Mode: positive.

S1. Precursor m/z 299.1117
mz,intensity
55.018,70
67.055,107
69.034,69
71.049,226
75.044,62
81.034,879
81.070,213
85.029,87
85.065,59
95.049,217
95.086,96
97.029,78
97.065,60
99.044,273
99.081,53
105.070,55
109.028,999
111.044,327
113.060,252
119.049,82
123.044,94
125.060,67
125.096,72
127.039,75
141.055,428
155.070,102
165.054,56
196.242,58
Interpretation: Tentative composition C14H19O7+. Estimated probability 0.56. tR 307 s.
Peak assignments: 165.054: C9H9O3+ (C5H10O4 lost) | 155.070: C8H11O3+ (C6H8O4 lost) | 141.055: C7H9O3+ (C7H10O4 lost) | 127.039: C6H7O3+ (C8H12O4 lost) | 125.096: C8H13O+ (C6H6O6 lost) | 125.060: C7H9O2+ (C7H10O5 lost) | 123.044: C7H7O2+ (C7H12O5 lost) | 119.049: C8H7O+ (C6H12O6 lost) | 113.060: C6H9O2+ (C8H10O5 lost) | 111.044: C6H7O2+ (C8H12O5 lost) | 109.028: C6H5O2+ (C8H14O5 lost) | 105.070: C8H9+ (C6H10O7 lost) | 99.081: C6H11O+ | 99.044: C5H7O2+ | 97.065: C6H9O+ | 97.029: C5H5O2+ | 95.086: C7H11+ | 95.049: C6H7O+ | 85.065: C5H9O+ | 85.029: C4H5O2+ | 81.070: C6H9+ | 81.034: C5H5O+ | 75.044: C3H7O2+ | 71.049: C4H7O+ | 69.034: C4H5O+ | 67.055: C5H7+ | 55.018: C3H3O+

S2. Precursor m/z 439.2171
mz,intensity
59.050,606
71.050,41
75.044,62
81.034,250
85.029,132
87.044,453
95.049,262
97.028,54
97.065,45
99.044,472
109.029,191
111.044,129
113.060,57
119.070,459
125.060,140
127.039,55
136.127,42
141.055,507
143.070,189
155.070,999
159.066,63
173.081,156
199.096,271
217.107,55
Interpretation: Tentative composition C19H35O11+. A better scan would help confirm this. Estimated probability 0.80. tR 307 s.
Peak assignments: 217.107: C10H17O5+ | 199.096: C10H15O4+ | 173.081: C8H13O4+ | 159.066: C7H11O4+ | 155.070: C8H11O3+ | 143.070: C7H11O3+ | 141.055: C7H9O3+ | 127.039: C6H7O3+ | 125.060: C7H9O2+ | 119.070: C5H11O3+ | 113.060: C6H9O2+ | 111.044: C6H7O2+ | 109.029: C6H5O2+ | 99.044: C5H7O2+ | 97.065: C6H9O+ | 97.028: C5H5O2+ | 95.049: C6H7O+ | 87.044: C4H7O2+ | 85.029: C4H5O2+ | 81.034: C5H5O+ | 75.044: C3H7O2+ | 71.050: C4H7O+ | 59.050: C3H7O+

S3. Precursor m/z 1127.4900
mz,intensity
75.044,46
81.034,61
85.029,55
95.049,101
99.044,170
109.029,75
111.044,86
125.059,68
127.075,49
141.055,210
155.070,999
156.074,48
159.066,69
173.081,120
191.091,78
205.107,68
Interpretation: [M+H]+ of C54H78O25; a weak lead is Demethyl chromomycin A4, COC(C(=O)C(O)C(C)O)C1Cc2cc3cc(OC4CC(OC5CC(O)C(OC)C(C)O5)C(OC(C)=O)C(C)O4)c(C)c(O)c3c(O)c2C(=O)C1OC1CC(OC2CC(OC3CC(C)(O)C(O)C(C)O3)C(O)C(C)O2)C(O)CO1 or something close to it. Estimated probability 0.51. tR 309 s.
Peak assignments: 205.107: C9H17O5+ | 191.091: C8H15O5+ | 173.081: C8H13O4+ | 159.066: C7H11O4+ | 155.070: C8H11O3+ | 141.055: C7H9O3+ | 127.075: C7H11O2+ | 125.059: C7H9O2+ | 111.044: C6H7O2+ | 109.029: C6H5O2+ | 99.044: C5H7O2+ | 95.049: C6H7O+ | 85.029: C4H5O2+ | 81.034: C5H5O+ | 75.044: C3H7O2+

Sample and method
Organism or sample type: Homo sapiens
Instrument: Q Exactive
Preparation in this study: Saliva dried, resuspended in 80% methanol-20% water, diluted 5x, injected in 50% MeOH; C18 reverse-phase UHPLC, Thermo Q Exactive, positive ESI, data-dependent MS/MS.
This injection: extract: 80% methanol; material: saliva; time: 16:00 h
Project: SEED - Saliva Dataset
Repository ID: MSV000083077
